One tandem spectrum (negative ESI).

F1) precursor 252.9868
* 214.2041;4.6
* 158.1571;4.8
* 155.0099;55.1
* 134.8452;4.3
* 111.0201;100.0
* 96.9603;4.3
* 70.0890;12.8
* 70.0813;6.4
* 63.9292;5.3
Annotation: Neutral losses: H3PO4 to 155.0099. Small ions: 111.0201 C4H3N2O2-. Formula candidates: C5H6N2O8P-, score 0.08. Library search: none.
